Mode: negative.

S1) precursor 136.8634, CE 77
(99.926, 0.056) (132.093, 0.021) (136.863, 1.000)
Likely inorganic or metal-containing ion. A better scan would help confirm this. Confidence 0.78. RT 659 s.

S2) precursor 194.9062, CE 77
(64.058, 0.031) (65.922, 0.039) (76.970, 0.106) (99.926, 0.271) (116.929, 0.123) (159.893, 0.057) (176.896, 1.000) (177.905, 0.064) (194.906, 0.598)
Likely inorganic or metal-containing ion. Confidence 0.80. RT 663 s.

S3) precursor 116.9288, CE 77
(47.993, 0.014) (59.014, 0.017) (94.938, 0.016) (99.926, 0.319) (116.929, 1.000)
Likely inorganic or metal-containing ion. Confidence 0.65. RT 655 s.

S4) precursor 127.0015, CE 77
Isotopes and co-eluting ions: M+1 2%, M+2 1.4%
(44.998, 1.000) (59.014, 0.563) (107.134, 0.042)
Probably not a sample metabolite as such: salt cluster ion, C3H4O4Na-. A better scan would help confirm this. Confidence 0.95. RT 662 s.

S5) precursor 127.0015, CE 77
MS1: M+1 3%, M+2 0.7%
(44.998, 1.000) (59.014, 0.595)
Probably not a sample metabolite as such: salt cluster ion, C3H4O4Na-. Confidence 0.97. RT 658 s.

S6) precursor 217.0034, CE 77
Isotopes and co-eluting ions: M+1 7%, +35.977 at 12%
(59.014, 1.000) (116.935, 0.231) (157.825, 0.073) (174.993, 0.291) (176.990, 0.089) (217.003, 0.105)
Precursor loses C2H2O to 174.993. Ranked ion formulas (unconfirmed): C4H11O6P2-, score 0.23. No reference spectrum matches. RT 664 s.

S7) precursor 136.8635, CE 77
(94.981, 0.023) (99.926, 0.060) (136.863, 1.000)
Likely inorganic or metal-containing ion. A better scan would help confirm this. Confidence 0.78. RT 663 s.

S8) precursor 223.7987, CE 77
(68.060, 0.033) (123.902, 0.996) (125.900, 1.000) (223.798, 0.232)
Likely inorganic or metal-containing ion. A better scan would help confirm this. Confidence 0.78. RT 665 s.

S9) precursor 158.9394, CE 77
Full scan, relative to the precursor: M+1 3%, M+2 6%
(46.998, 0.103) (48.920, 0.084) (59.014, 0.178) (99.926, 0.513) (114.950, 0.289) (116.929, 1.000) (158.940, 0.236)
Likely inorganic or metal-containing ion. Confidence 0.80. RT 662 s.

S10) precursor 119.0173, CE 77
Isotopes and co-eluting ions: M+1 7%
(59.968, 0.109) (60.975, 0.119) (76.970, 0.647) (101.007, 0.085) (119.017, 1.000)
Tentative composition C4H7O2S-. Class: Sulfonyls. Confidence 0.51. RT 665 s.
Peak formulas, by exact mass: 119.017 C4H7O2S- (precursor) | 101.007 C4H5OS- loss of H2O | 76.970 CHO2S- loss of C3H6 | 60.975 CHOS- loss of C3H6O

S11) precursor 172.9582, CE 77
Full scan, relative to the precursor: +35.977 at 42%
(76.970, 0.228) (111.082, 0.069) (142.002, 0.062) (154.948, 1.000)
Likely inorganic or metal-containing ion. Confidence 0.80. RT 658 s.

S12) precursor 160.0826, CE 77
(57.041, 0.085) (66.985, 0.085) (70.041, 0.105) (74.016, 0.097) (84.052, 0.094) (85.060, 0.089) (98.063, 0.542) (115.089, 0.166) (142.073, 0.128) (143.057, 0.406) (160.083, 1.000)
Precursor loses NH3 to 143.057, H2O to 142.073. Formula: undetermined. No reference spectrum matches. RT 655 s.

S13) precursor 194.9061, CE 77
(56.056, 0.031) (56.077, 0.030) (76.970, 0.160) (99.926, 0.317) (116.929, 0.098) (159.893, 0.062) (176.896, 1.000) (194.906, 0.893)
Likely inorganic or metal-containing ion. Confidence 0.80. RT 657 s.

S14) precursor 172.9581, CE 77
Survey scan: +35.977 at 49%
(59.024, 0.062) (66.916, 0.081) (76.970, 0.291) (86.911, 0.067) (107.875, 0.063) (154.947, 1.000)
Likely inorganic or metal-containing ion. Confidence 0.65. RT 654 s.

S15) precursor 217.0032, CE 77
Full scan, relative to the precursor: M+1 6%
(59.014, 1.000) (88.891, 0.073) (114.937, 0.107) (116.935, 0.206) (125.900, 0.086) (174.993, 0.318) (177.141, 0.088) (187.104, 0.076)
Precursor loses C2H2O to 174.993. Ranked ion formulas (unconfirmed): C4H11O6P2-, score 0.09. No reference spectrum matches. RT 657 s.

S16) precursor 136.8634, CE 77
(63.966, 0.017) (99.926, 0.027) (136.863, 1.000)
Likely inorganic or metal-containing ion. A better scan would help confirm this. Confidence 0.78. RT 655 s.

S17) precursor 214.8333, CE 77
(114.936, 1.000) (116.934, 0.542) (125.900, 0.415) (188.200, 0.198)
Likely inorganic or metal-containing ion. Confidence 0.80. RT 657 s.

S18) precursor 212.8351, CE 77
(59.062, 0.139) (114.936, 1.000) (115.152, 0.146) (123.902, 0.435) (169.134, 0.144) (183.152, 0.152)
Likely inorganic or metal-containing ion. A better scan would help confirm this. Confidence 0.78. RT 664 s.

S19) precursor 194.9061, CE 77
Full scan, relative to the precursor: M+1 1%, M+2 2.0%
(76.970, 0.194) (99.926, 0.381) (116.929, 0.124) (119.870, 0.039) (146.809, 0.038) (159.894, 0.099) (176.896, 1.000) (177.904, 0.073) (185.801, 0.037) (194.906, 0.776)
Likely inorganic or metal-containing ion. Confidence 0.80. RT 660 s.

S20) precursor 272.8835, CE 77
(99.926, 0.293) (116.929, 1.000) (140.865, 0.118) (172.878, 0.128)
Likely inorganic or metal-containing ion. Confidence 0.65. RT 662 s.

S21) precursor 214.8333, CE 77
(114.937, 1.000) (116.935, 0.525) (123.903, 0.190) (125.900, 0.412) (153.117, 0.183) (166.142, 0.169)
Likely inorganic or metal-containing ion. Confidence 0.80. RT 664 s.

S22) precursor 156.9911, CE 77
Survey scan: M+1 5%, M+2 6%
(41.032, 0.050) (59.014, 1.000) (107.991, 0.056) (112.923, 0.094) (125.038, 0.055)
Precursor loses H3PO4 to 59.014. Formula: undetermined. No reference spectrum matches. RT 655 s.

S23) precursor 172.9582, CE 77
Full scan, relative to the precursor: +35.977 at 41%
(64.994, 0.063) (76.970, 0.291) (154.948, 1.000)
Tentative composition C2H5O5S2-. A better scan would help confirm this. Confidence 0.87. RT 662 s.
Peak formulas, by exact mass: 154.948 C2H3O4S2- loss of H2O | 76.970 CHO2S- loss of CH4O3S

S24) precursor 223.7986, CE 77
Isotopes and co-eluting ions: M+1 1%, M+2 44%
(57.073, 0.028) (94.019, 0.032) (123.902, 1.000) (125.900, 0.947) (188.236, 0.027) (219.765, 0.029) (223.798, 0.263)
Likely inorganic or metal-containing ion. A better scan would help confirm this. Confidence 0.78. RT 655 s.

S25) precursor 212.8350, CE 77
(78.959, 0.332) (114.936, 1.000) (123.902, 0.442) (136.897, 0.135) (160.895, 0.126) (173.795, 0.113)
Likely inorganic or metal-containing ion. Confidence 0.80. RT 659 s.

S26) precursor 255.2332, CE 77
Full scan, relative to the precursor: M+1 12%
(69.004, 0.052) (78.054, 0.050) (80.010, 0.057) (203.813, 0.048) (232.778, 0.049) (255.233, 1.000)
Tentative composition C16H31O2-. RT 660 s.

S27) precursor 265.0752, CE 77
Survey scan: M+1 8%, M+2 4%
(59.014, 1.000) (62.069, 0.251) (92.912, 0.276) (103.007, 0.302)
Tentative composition C10H17O6S-. A better scan would help confirm this. Confidence 0.83. RT 660 s.
Peak formulas, by exact mass: 59.014 C2H3O2-

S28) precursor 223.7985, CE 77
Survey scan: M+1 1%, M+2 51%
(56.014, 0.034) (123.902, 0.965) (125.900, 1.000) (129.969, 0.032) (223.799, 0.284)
Likely inorganic or metal-containing ion. Confidence 0.65. RT 658 s.

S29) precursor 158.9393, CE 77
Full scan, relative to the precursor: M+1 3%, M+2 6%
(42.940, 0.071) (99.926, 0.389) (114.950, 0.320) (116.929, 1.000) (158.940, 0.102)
Likely metal adduct ion. Confidence 0.82. RT 658 s.

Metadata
Mass spectrometer: Thermo Orbitrap Exploris 240
Preparation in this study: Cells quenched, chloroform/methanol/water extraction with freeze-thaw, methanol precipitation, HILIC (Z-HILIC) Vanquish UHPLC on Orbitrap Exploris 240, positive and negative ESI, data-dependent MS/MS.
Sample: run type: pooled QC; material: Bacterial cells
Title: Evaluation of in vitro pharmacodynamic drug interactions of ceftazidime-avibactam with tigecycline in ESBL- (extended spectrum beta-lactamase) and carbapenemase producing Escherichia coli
